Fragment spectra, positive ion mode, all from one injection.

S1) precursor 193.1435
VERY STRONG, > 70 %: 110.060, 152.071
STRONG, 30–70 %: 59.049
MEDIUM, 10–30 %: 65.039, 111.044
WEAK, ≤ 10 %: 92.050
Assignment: Fragments with one fitting formula: 92.050 C6H6N+, 59.049 C3H7O+. It comes off at 389 s.

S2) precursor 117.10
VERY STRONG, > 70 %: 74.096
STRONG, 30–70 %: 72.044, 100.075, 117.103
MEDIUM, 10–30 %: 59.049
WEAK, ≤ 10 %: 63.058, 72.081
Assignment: Fragments with one fitting formula: 100.075 C5H10NO+. It comes off at 389 s.

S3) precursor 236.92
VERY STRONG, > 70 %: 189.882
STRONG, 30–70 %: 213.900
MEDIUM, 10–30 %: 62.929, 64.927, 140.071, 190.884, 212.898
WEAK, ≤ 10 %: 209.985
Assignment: Likely inorganic or metal-containing ion. It comes off at 390 s.

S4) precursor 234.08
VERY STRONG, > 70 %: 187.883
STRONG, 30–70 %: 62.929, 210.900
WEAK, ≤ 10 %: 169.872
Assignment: Likely inorganic or metal-containing ion. It comes off at 391 s.

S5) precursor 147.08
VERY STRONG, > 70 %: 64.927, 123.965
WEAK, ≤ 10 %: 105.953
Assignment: Likely inorganic or metal-containing ion. It comes off at 391 s.

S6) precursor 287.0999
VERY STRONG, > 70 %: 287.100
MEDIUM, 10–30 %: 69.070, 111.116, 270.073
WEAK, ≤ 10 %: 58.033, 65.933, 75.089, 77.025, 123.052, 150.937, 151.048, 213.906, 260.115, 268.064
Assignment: Fragments with one fitting formula: 69.070 C5H9+. It comes off at 392 s.

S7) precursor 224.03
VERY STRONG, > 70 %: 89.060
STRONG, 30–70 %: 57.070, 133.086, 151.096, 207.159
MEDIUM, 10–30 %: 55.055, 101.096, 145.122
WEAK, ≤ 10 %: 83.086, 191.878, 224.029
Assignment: Fragments with one fitting formula: 89.060 C4H9O2+. Often a marker: 89.060 (polyethylene glycol unit); isomers are possible. It comes off at 393 s.

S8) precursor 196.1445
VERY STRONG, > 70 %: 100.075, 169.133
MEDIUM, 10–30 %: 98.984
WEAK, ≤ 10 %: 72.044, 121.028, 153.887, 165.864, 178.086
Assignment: Fragments with one fitting formula: 169.133 C9H17N2O+, 100.075 C5H10NO+, 72.044 C3H6NO+. It comes off at 397 s.

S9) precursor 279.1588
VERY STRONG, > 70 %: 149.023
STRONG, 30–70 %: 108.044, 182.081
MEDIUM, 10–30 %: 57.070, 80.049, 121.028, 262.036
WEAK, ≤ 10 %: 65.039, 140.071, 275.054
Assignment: Fragments with one fitting formula: 121.028 C7H5O2+, 80.049 C5H6N+, 65.039 C5H5+, 57.070 C4H9+. It comes off at 401 s.

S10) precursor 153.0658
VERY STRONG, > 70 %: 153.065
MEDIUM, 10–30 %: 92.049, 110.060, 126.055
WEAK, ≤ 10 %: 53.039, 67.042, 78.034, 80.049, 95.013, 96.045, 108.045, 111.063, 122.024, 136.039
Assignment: Fragments with one fitting formula: 126.055 C6H8NO2+, 110.060 C6H8NO+, 108.045 C6H6NO+, 96.045 C5H6NO+, 95.013 C5H3O2+, 80.049 C5H6N+, 78.034 C5H4N+, 53.039 C4H5+. It comes off at 401 s.

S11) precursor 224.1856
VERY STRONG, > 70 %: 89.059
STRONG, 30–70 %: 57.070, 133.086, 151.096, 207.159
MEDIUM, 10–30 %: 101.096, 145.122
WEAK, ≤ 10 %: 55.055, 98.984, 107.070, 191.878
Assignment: Not annotated. It comes off at 401 s.

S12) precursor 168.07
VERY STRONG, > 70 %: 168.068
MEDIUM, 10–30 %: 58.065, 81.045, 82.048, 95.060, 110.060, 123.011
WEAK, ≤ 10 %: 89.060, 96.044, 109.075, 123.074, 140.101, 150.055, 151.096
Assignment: Fragments with one fitting formula: 95.060 C5H7N2+, 89.060 C4H9O2+, 58.065 C3H8N+. Often a marker: 89.060 (polyethylene glycol unit); isomers are possible. It comes off at 402 s.

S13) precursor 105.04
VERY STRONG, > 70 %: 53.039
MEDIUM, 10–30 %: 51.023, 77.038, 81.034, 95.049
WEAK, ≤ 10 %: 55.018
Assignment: Unassigned. It comes off at 402 s.

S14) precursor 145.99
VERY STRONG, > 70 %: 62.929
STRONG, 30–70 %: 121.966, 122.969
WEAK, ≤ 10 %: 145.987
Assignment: Likely inorganic or metal-containing ion. It comes off at 403 s.

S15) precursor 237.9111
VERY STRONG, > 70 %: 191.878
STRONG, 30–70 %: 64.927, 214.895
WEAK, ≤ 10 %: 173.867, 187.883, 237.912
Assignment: Likely inorganic or metal-containing ion. It comes off at 404 s.

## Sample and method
Source: Homo sapiens
MS platform: Q Exactive
Study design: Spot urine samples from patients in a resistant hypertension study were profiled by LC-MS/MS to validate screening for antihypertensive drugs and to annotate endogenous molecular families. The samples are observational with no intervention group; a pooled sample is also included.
Sample metadata: method: pHILIC, Q Exactive, positive mode MS/MS; extract: chloroform/methanol/water (1:3:1); clinical group: resistant hypertension patients; material: urine; smoking: NonSmoker
Dataset: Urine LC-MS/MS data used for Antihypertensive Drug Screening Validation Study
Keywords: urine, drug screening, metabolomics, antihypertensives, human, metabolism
